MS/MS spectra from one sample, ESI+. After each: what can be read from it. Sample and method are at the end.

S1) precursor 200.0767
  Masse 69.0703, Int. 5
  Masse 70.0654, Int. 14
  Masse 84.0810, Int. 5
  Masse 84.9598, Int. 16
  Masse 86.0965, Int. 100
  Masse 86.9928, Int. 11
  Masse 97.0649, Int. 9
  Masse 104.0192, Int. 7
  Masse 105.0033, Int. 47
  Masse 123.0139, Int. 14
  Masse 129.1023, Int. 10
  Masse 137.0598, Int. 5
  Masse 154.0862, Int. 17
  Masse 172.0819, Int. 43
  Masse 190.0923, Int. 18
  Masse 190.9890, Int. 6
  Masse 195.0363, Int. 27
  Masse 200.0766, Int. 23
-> Neutral losses: CO to 172.0819. Small ions: 129.1023 C6H13N2O+. Elutes at 0.4 min.

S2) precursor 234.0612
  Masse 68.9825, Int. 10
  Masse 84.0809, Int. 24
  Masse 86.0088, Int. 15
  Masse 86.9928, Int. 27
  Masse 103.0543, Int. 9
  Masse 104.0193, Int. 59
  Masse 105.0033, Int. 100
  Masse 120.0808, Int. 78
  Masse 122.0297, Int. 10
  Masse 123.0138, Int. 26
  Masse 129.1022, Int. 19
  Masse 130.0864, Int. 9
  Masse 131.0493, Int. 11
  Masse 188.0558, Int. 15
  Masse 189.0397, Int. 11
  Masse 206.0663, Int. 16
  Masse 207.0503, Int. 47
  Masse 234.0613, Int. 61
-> Neutral losses: HCN to 207.0503, CO to 206.0663, CH3NO to 189.0397, CH2O2 to 188.0558. Small ions: 130.0864 C6H12NO2+. Elutes at 0.5 min.

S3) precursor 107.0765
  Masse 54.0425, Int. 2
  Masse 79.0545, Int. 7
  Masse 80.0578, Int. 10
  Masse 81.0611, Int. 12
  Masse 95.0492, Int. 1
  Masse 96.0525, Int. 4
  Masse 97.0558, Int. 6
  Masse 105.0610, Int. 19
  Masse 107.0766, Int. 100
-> Ion formula C8H9+; adduct and structure open. What was isolated is the M+2 isotope of that ion. Elutes at 0.7 min.

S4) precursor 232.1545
  Masse 60.0561, Int. 7
  Masse 60.0812, Int. 8 = C3H10N+
  Masse 70.0654, Int. 19 = C4H8N+
  Masse 74.0603, Int. 6 = C3H8NO+
  Masse 84.0809, Int. 8 = C5H10N+
  Masse 85.0285, Int. 100 = C4H5O2+
  Masse 86.0965, Int. 8 = C5H12N+
  Masse 87.0999, Int. 5
  Masse 100.0505, Int. 12
  Masse 112.0870, Int. 5
  Masse 115.0866, Int. 6
  Masse 116.0706, Int. 12 = C5H10NO2+
  Masse 158.0925, Int. 13
  Masse 172.1083, Int. 6
  Masse 173.0791, Int. 14
  Masse 173.0913, Int. 7
  Masse 175.1189, Int. 10
  Masse 215.1145, Int. 10
-> Ion formula C11H22NO4+; adduct and structure open. Class: Fatty Acyls. This scan alone may not settle the call. Elutes at 0.6 min.

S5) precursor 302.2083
  Masse 70.0655, Int. 9 = C4H8N+
  Masse 72.0811, Int. 42 = C4H10N+
  Masse 86.0966, Int. 100 = C5H12N+
  Masse 102.0915, Int. 12 = C5H12NO+
  Masse 123.1167, Int. 4 = C9H15+
  Masse 185.1648, Int. 56 = C10H21N2O+
  Masse 189.1231, Int. 9 = C8H17N2O3+
  Masse 203.1380, Int. 5 = C9H19N2O3+ loss of C5H9NO
  Masse 213.1598, Int. 16 = C11H21N2O2+ loss of C3H7NO2
-> Tentatively Ile-Val-Ala, CCC(C)C(N)C(=O)NC(C(=O)NC(C)C(=O)O)C(C)C or a related isomer (C14H27N3O4, [M+H]+). Elutes at 0.7 min.
Candidates for C14H27N3O4 [M+H]+, with the chance of each: Ile-Val-Ala, CCC(C)C(N)C(=O)NC(C(=O)NC(C)C(=O)O)C(C)C (24%); Val-Ile-Ala, CCC(C)C(NC(=O)C(N)C(C)C)C(=O)NC(C)C(=O)O (4%); Leu-Val-Ala, CC(C)CC(N)C(=O)NC(C(=O)NC(C)C(=O)O)C(C)C (3%); other (69%)

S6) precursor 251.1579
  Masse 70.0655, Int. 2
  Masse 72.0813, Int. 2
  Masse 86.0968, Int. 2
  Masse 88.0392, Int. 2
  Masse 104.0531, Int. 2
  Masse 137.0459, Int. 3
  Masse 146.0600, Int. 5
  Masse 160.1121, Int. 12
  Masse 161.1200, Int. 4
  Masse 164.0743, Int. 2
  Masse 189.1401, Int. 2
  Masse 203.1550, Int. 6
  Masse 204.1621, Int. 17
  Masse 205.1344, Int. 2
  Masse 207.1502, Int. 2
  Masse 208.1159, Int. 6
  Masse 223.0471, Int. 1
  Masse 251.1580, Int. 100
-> Neutral losses: CH4S to 203.1550. Tentative formulas, best first: C14H23N2S+, score 0.50. If right, neutral C14H22N2S, [M+H]+. Under C14H23N2S+: fragments: 208.1159 C12H18NS+, 203.1550 C13H19N2+, 160.1121 C11H14N+, 104.0531 C4H10NS+, 86.0968 C5H12N+, 72.0813 C4H10N+, 70.0655 C4H8N+. Elutes at 0.6 min.

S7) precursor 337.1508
  Masse 70.0655, Int. 5 = C4H8N+
  Masse 76.0396, Int. 7 = C2H6NO2+
  Masse 120.0808, Int. 100 = C8H10N+
  Masse 133.0609, Int. 17 = C4H9N2O3+
  Masse 177.1023, Int. 85 = C10H13N2O+
  Masse 205.0971, Int. 16 = C11H13N2O2+
  Masse 223.1077, Int. 4 = C11H15N2O3+
  Masse 319.1421, Int. 4
-> Tentatively NCC(=O)NC(Cc1ccccc1)C(=O)NCC(=O)NCC(=O)O or a related isomer (C15H20N4O5, [M+H]+). Class: Polypeptides. Elutes at 0.8 min.
Candidates for C15H20N4O5 [M+H]+, with the chance of each: NCC(=O)NC(Cc1ccccc1)C(=O)NCC(=O)NCC(=O)O (68%); other (32%)

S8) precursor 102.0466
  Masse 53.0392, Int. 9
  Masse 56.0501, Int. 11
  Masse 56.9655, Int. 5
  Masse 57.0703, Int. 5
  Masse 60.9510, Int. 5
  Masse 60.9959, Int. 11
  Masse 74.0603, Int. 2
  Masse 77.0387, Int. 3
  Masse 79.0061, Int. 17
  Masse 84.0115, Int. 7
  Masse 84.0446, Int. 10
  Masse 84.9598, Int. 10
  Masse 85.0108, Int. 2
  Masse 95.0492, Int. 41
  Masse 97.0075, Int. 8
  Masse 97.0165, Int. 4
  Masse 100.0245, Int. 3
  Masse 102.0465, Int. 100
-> Not annotated. Elutes at 0.7 min.

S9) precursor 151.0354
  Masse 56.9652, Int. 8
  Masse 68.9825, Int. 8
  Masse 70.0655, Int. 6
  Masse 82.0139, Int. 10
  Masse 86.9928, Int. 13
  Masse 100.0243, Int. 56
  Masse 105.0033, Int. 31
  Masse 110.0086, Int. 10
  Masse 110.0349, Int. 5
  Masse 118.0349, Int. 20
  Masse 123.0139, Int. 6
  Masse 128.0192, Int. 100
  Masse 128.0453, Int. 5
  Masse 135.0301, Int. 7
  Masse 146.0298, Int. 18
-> Likely magnesium adduct ion: MgC5H7N2O2+. Elutes at 0.4 min.

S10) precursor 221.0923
  Masse 130.0652, Int. 18 = C9H8N+ loss of C2H5NO3
  Masse 132.0444, Int. 9 = C8H6NO+ loss of C3H7NO2
  Masse 157.0761, Int. 8 = C10H9N2+ loss of CH2O2 + H2O
  Masse 158.0601, Int. 39 = C10H8NO+ loss of CH5NO2
  Masse 175.0866, Int. 100 = C10H11N2O+ loss of CH2O2
  Masse 221.0923, Int. 18 = precursor
-> [M+H]+ of C11H12N2O3; best candidate, uncertain: Oxindolylalanine, NC(CC1C(=O)Nc2ccccc21)C(=O)O. Class: Indoles and derivatives. Elutes at 0.5 min.
Candidates for C11H12N2O3 [M+H]+, with the chance of each: Oxindolylalanine, NC(CC1C(=O)Nc2ccccc21)C(=O)O (64%); O=C(O)C1CC2c3ccccc3NOC2N1 (4%); 2-(3-amino-2-oxo-3,4-dihydro-1H-quinolin-4-yl)acetic acid, NC1C(=O)Nc2ccccc2C1CC(=O)O (4%); O=C(O)C1CC2(O)c3ccccc3NC2N1 (3%); other (25%)

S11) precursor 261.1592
  Masse 84.0445, Int. 5 = C4H6NO+
  Masse 84.0810, Int. 17 = C5H10N+
  Masse 86.0966, Int. 32 = C5H12N+
  Masse 129.1023, Int. 19 = C6H13N2O+
  Masse 130.0865, Int. 6 = C6H12NO2+
  Masse 147.1131, Int. 7 = C6H15N2O2+
  Masse 148.0606, Int. 5
  Masse 174.1278, Int. 32 = C12H16N+ loss of C3H5NO2
  Masse 217.1701, Int. 100 = C14H21N2+ loss of CO2
  Masse 261.1575, Int. 15 = precursor
-> C15H21N2O2+; most likely C15H20N2O2 as [M+H]+. No structure assigned. Elutes at 0.5 min.

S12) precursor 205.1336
  Masse 118.0652, Int. 10 = C8H8N+ loss of C4H9NO
  Masse 120.0808, Int. 15 = C8H10N+ loss of C4H7NO
  Masse 132.0809, Int. 6 = C9H10N+ loss of C3H7NO
  Masse 144.0808, Int. 15 = C10H10N+ loss of C2H7NO
  Masse 146.0601, Int. 87 = C9H8NO+ loss of C3H9N
  Masse 149.1074, Int. 5 = C9H13N2+ loss of C3H4O
  Masse 159.0918, Int. 10 = C10H11N2+ loss of C2H6O
  Masse 170.0602, Int. 5
  Masse 177.1386, Int. 54 = C11H17N2+ loss of CO
  Masse 188.0706, Int. 100
  Masse 205.1336, Int. 51 = precursor
-> Ion formula C12H17N2O+; adduct and structure open. Class: Indoles and derivatives. Elutes at 0.8 min.

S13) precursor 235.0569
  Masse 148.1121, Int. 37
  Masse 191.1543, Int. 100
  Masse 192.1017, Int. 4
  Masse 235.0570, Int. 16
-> Ion formula C6H13KN4NaO2+; adduct and structure open. Another ion of the same compound would help confirm this. Much of the strong signal is not assigned to this ion. Elutes at 0.3 min.

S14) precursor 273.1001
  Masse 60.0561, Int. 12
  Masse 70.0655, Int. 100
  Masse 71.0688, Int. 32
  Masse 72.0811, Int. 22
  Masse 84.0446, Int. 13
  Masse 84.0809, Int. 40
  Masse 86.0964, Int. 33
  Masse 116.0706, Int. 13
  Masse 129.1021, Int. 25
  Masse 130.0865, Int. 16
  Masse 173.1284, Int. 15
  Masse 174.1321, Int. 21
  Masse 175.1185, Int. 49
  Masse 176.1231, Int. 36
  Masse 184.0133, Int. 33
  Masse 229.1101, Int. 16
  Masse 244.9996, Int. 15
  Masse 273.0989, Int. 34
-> Neutral losses: CO2 to 229.1101. Small ions: 173.1284 C8H17N2O2+, 130.0865 C6H12NO2+, 129.1021 C6H13N2O+, 116.0706 C5H10NO2+, 86.0964 C5H12N+, 84.0809 C5H10N+, 84.0446 C4H6NO+, 72.0811 C4H10N+, 70.0655 C4H8N+. Elutes at 0.4 min.

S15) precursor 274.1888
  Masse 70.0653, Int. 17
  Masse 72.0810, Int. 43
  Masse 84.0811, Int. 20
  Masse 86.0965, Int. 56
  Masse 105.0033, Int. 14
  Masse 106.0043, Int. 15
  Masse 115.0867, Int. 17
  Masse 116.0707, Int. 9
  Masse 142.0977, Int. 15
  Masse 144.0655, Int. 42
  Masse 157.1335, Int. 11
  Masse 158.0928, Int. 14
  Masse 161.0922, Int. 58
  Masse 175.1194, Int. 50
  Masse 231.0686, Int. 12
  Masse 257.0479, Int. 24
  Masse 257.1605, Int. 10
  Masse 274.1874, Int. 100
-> Small ions: 161.0922 C6H13N2O3+, 158.0928 C6H12N3O2+, 157.1335 C8H17N2O+, 142.0977 C6H12N3O+, 115.0867 C5H11N2O+, 86.0965 C5H12N+, 84.0811 C5H10N+, 72.0810 C4H10N+, 70.0653 C4H8N+. Elutes at 0.9 min.

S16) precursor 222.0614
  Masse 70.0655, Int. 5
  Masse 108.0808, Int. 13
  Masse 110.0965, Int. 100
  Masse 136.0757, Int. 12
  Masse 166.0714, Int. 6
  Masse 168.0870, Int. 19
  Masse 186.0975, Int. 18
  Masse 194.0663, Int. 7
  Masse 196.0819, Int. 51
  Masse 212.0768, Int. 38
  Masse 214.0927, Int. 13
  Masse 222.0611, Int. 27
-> Unknown. Elutes at 0.4 min.

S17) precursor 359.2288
  Masse 70.0654, Int. 10 = C4H8N+
  Masse 72.0811, Int. 16 = C4H10N+
  Masse 84.0809, Int. 4 = C5H10N+
  Masse 86.0965, Int. 100 = C5H12N+
  Masse 129.1023, Int. 5 = C6H13N2O+
  Masse 133.0606, Int. 16 = C4H9N2O3+
  Masse 139.1152, Int. 4
  Masse 144.0660, Int. 6 = C6H10NO3+
  Masse 161.0923, Int. 13 = C6H13N2O3+
  Masse 185.1649, Int. 17 = C10H21N2O+
  Masse 199.1806, Int. 32 = C11H23N2O+
  Masse 227.1755, Int. 10 = C12H23N2O2+
  Masse 246.1446, Int. 9 = C10H20N3O4+
  Masse 275.0312, Int. 4
  Masse 315.2429, Int. 9
-> Tentatively Ile-Leu-Asn, CCC(C)C(N)C(=O)NC(CC(C)C)C(=O)NC(CC(N)=O)C(=O)O or a related isomer (C16H30N4O5, [M+H]+). Class: Polypeptides. Elutes at 0.8 min.
Candidates for C16H30N4O5 [M+H]+, with the chance of each: Ile-Leu-Asn, CCC(C)C(N)C(=O)NC(CC(C)C)C(=O)NC(CC(N)=O)C(=O)O (11%); Leu-Leu-Asn, CC(C)CC(N)C(=O)NC(CC(C)C)C(=O)NC(CC(N)=O)C(=O)O (6%); Leu-Ile-Asn, CCC(C)C(NC(=O)C(N)CC(C)C)C(=O)NC(CC(N)=O)C(=O)O (5%); Ile-Ile-Asn, CCC(C)C(N)C(=O)NC(C(=O)NC(CC(N)=O)C(=O)O)C(C)CC (5%); other (73%)

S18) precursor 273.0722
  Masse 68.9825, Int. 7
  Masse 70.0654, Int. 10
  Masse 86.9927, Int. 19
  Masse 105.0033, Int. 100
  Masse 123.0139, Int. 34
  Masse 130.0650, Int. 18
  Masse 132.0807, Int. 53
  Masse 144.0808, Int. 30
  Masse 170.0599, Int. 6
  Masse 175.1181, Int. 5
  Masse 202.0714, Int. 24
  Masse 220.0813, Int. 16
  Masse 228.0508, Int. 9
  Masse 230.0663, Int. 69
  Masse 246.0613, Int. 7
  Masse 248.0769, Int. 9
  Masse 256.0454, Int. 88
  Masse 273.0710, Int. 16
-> Neutral losses: NH3 to 256.0454, HNCO to 230.0663. Small ions: 70.0654 C4H8N+. Elutes at 0.9 min.

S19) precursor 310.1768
  Masse 70.0655, Int. 38 = C4H8N+
  Masse 95.0602, Int. 7 = C5H7N2+
  Masse 98.0601, Int. 7 = C5H8NO+
  Masse 110.0711, Int. 20 = C5H8N3+
  Masse 116.0703, Int. 7 = C5H10NO2+
  Masse 120.0807, Int. 5 = C8H10N+
  Masse 126.0551, Int. 7 = C6H8NO2+
  Masse 156.0769, Int. 5 = C6H10N3O2+
  Masse 174.8278, Int. 4
  Masse 195.1131, Int. 8 = C10H15N2O2+
  Masse 207.1134, Int. 5 = C11H15N2O2+
  Masse 213.1238, Int. 42 = C10H17N2O3+ loss of C5H7NO
  Masse 219.1492, Int. 15 = C13H19N2O+ loss of C2H5NO3
  Masse 246.1599, Int. 11 = C14H20N3O+ loss of CH2O2 + H2O
  Masse 249.1595, Int. 5 = C14H21N2O2+ loss of CH3NO2
  Masse 264.1710, Int. 40 = C14H22N3O2+ loss of CH2O2
  Masse 265.1543, Int. 6 = C14H21N2O3+ loss of CH3NO
  Masse 310.1758, Int. 100 = precursor
-> Tentatively Pro-Pro-Pro, O=C(O)C1CCCN1C(=O)C1CCCN1C(=O)C1CCCN1 or a related isomer (C15H23N3O4, [M+H]+). Elutes at 0.8 min.
Candidates for C15H23N3O4 [M+H]+, with the chance of each: Pro-Pro-Pro, O=C(O)C1CCCN1C(=O)C1CCCN1C(=O)C1CCCN1 (67%); other (33%)

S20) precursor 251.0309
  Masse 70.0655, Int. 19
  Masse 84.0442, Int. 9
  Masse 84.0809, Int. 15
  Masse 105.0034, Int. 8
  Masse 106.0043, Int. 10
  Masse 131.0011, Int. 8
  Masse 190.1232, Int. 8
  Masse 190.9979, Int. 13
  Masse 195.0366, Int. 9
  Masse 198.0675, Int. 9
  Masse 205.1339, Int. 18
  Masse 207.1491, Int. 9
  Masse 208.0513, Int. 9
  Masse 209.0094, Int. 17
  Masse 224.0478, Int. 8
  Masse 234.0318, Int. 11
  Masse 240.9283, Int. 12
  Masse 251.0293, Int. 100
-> Small ions: 84.0442 C4H6NO+. Elutes at 0.3 min.

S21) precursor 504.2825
  Masse 70.0655, Int. 60 = C4H8N+
  Masse 98.0602, Int. 34 = C5H8NO+
  Masse 116.0708, Int. 13 = C5H10NO2+
  Masse 126.0550, Int. 52 = C6H8NO2+
  Masse 167.1175, Int. 10 = C9H15N2O+
  Masse 184.0370, Int. 6
  Masse 195.1127, Int. 35 = C10H15N2O2+
  Masse 213.1234, Int. 100 = C10H17N2O3+
  Masse 310.1759, Int. 57 = C15H24N3O4+
  Masse 407.2289, Int. 22 = C20H31N4O5+ loss of C5H7NO
  Masse 440.7284, Int. 6
  Masse 504.2838, Int. 22 = precursor
-> Tentatively O=C(O)C1CCCN1C(=O)C1CCCN1C(=O)C1CCCN1C(=O)C1CCCN1C(=O)C1CCCN1 or a related isomer (C25H37N5O6, [M+H]+). Elutes at 0.7 min.
Candidates for C25H37N5O6 [M+H]+, with the chance of each: O=C(O)C1CCCN1C(=O)C1CCCN1C(=O)C1CCCN1C(=O)C1CCCN1C(=O)C1CCCN1 (58%); other (42%)

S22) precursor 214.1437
  Masse 70.0654, Int. 14 = C4H8N+
  Masse 72.0811, Int. 47 = C4H10N+
  Masse 84.9599, Int. 7
  Masse 86.0967, Int. 12 = C5H12N+
  Masse 87.0555, Int. 5
  Masse 87.0998, Int. 14
  Masse 122.0965, Int. 7 = C8H12N+ loss of C3H8O3
  Masse 127.0866, Int. 13
  Masse 141.1025, Int. 14
  Masse 150.0915, Int. 79 = C9H12NO+ loss of C2H8O2
  Masse 155.0819, Int. 5
  Masse 168.1020, Int. 84 = C9H14NO2+ loss of C2H6O
  Masse 169.0968, Int. 7
  Masse 176.9381, Int. 12
  Masse 186.1236, Int. 8
  Masse 196.1332, Int. 100 = C11H18NO2+ loss of H2O
  Masse 197.1035, Int. 6
  Masse 214.1439, Int. 83 = precursor
-> C11H20NO3+; most likely C11H19NO3 as [M+H]+. No structure assigned. Elutes at 0.7 min.
Candidates for C11H19NO3 [M+H]+, with the chance of each: Ecgonine ethyl ester, CCOC(=O)C1C(O)CC2CCC1N2C (24%); other (76%)

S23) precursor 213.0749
  Masse 70.0655, Int. 100 = C4H8N+
  Masse 84.0445, Int. 5 = C4H6NO+
  Masse 110.0713, Int. 23 = C5H8N3+
  Masse 116.0705, Int. 21 = C5H10NO2+ loss of CH4KN3
  Masse 122.0714, Int. 6 = C6H8N3+ loss of H6KNO2
  Masse 150.0660, Int. 5
  Masse 156.0770, Int. 22 = C6H10N3O2+ loss of H4KN
  Masse 170.0601, Int. 21
  Masse 171.0450, Int. 12
  Masse 187.0864, Int. 5
  Masse 188.0703, Int. 10
  Masse 189.0544, Int. 13
  Masse 189.1386, Int. 7
  Masse 190.0393, Int. 5
  Masse 195.0881, Int. 7
  Masse 196.0483, Int. 34 = C6H11KN3O2+ loss of NH3
  Masse 207.0657, Int. 6
  Masse 213.0765, Int. 19 = precursor
-> [M+K]+ of C6H14N4O2; best candidate, uncertain: Arginine, NC(N)=NCCCC(N)C(=O)O. Elutes at 0.3 min.
Candidates for C6H14N4O2 [M+K]+, with the chance of each: Arginine, NC(N)=NCCCC(N)C(=O)O (54%); other (46%)

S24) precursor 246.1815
  Masse 60.0561, Int. 21
  Masse 70.0654, Int. 56 = C4H8N+
  Masse 72.0811, Int. 71 = C4H10N+
  Masse 84.0810, Int. 83 = C5H10N+
  Masse 86.0965, Int. 31 = C5H12N+
  Masse 100.0757, Int. 17 = C5H10NO+
  Masse 114.0662, Int. 32 = C4H8N3O+
  Masse 116.0707, Int. 23 = C5H10NO2+
  Masse 129.1023, Int. 57 = C6H13N2O+
  Masse 130.0864, Int. 67 = C6H12NO2+
  Masse 147.1128, Int. 82 = C6H15N2O2+ loss of C5H9NO
  Masse 158.0925, Int. 40 = C6H12N3O2+ loss of C5H12O
  Masse 175.1190, Int. 89
  Masse 187.1075, Int. 25 = C8H15N2O3+ loss of C3H9N
  Masse 200.1280, Int. 31 = C10H18NO3+ loss of CH6N2
  Masse 228.1236, Int. 12
  Masse 229.1294, Int. 22
  Masse 246.1813, Int. 100 = precursor
-> C11H24N3O3+; most likely C11H23N3O3 as [M+H]+. No structure assigned. Class: Carboxylic acids and derivatives. Elutes at 0.5 min.
Candidates for C11H23N3O3 [M+H]+, with the chance of each: Valyllysine, CC(C)C(N)C(=O)NC(CCCCN)C(=O)O (39%); Lysylvaline, CC(C)C(NC(=O)C(N)CCCCN)C(=O)O (5%); other (56%)

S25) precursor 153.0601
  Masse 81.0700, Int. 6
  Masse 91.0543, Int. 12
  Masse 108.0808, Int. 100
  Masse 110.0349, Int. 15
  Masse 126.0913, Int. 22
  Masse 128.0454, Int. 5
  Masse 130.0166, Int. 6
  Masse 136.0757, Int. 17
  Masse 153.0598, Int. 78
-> Ion formula probably C5H6N5O+. What was isolated is the M+1 isotope of that ion. Elutes at 0.5 min.

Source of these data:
Source given for the study: environmental samples
Mass spectrometer: Q Exactive
Study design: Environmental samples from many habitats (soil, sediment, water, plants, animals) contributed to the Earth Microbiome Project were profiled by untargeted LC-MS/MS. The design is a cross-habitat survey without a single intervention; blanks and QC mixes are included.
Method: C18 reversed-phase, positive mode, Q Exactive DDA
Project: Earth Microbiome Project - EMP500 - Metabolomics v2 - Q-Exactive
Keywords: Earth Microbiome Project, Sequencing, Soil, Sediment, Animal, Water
